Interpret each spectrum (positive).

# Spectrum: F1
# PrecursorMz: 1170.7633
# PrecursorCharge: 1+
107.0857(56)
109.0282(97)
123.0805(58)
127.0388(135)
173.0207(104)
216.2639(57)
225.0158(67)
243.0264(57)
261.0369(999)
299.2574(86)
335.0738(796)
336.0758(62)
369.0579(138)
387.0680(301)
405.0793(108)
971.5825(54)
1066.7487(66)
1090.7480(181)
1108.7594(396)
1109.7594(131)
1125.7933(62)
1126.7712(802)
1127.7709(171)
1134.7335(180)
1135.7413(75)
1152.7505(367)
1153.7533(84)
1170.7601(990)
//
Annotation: Mass differences fit H2O to 1152.7505, CO2 to 1126.7712. Small ions: 127.0388 C6H7O3+, 123.0805 C8H11O+, 109.0282 C6H5O2+, 107.0857 C8H11+. Eluted at 6.9 min.

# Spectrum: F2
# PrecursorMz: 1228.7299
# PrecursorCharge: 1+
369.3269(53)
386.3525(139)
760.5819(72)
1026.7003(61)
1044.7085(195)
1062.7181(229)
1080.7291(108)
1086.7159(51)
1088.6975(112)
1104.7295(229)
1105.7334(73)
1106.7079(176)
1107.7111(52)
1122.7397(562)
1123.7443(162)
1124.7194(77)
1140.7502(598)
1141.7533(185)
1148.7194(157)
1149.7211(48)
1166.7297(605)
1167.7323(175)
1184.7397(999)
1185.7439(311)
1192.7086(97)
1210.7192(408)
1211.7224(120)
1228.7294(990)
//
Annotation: [M+H]+ of C62H105N3O21; a weak lead is Niphimycin E, CNC(=N)NCCCC=CCCCC(C)CC(C)C1OC(=O)C(C)C(O)C=CC(C)C(O)CC(O)C(C)C(O)CCC(C)C(OC(=O)CC(=O)O)CC2(O)OC(CC(OC(=O)CC(=O)O)CC(O)CC(O)C(C)C(O)C=CC=CC1C)CC(O)C2O or something close to it. Eluted at 6.9 min.
Chance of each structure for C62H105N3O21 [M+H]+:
- 19-O-malonylniphimycin, CNC(=N)NCCCC=CCCCC(C)CC(C)C1OC(=O)C(C)C(O)C=CC(C)C(O)CC(O)C(C)C(O)CCC(C)C(O)CC2(O)OC(CC(OC(=O)CC(=O)O)CC(O)CC(O)C(C)C(O)C=CC=CC1C)CC(OC(=O)CC(=O)O)C2O, p=16%
- Niphimycin D, CN=C(N)NCCCC=CCCCC(C)CC(C)C1OC(=O)C(C)C(O)C=CC(C)C(O)CC(O)C(C)C(O)CCC(C)C(O)CC2(O)OC(CC(O)CC(OC(=O)CC(=O)O)CC(O)C(C)C(O)C=CC=CC1C)CC(OC(=O)CC(=O)O)C2O, p=9%
- Niphimycin E, CNC(=N)NCCCC=CCCCC(C)CC(C)C1OC(=O)C(C)C(O)C=CC(C)C(O)CC(O)C(C)C(O)CCC(C)C(OC(=O)CC(=O)O)CC2(O)OC(CC(OC(=O)CC(=O)O)CC(O)CC(O)C(C)C(O)C=CC=CC1C)CC(O)C2O, p=4%
- CNC(=N)NCCCC=CCCCC(C)CC(C)C1OC(=O)C(C)C(O)C=CC(C)C(O)CC(O)C(C)C(O)CCC(C)C(O)CC2(O)OC(CC(OC(=O)CC(=O)O)CC(O)CC(O)C(C)C(O)C=CC=CC1C)CC(O)C2OC(=O)CC(=O)O, p=3%
- other, p=68%
Peaks:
- 1228.7294 C62H106N3O21+ precursor
- 1210.7192 C62H104N3O20+ (H2O lost)
- 1192.7086 C62H102N3O19+ (2 H2O lost)
- 1184.7397 C61H106N3O19+ (CO2 lost)
- 1166.7297 C61H104N3O18+ (CH2O3 lost)
- 1148.7194 C61H102N3O17+ (CH4O4 lost)
- 1140.7502 C60H106N3O17+ (C2O4 lost)
- 1124.7194 C59H102N3O17+
- 1122.7397 C60H104N3O16+
- 1106.7079 C59H100N3O16+
- 1104.7295 C60H102N3O15+
- 1088.6975 C59H98N3O15+
- 1080.7291 C58H102N3O15+
- 1062.7181 C58H100N3O14+
- 1044.7085 C58H98N3O13+
- 1026.7003 C58H96N3O12+
- 760.5819 C44H78N3O7+
- 386.3525 C25H44N3+
- 369.3269 C25H41N2+

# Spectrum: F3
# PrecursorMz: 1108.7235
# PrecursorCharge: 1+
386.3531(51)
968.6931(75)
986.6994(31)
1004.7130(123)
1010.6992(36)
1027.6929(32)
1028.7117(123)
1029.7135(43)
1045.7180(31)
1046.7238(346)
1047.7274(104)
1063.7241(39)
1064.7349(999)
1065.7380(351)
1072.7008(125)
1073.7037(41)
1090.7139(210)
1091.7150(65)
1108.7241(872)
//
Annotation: Mass differences fit H2O to 1090.7139, 2 H2O to 1072.7008, CO2 to 1064.7349. Eluted at 6.9 min.

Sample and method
Acquired on: Q Exactive
Run type: pooled QC
Method: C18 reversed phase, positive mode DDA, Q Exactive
Data set: 100 actinobacteria strains in ISP-2 media
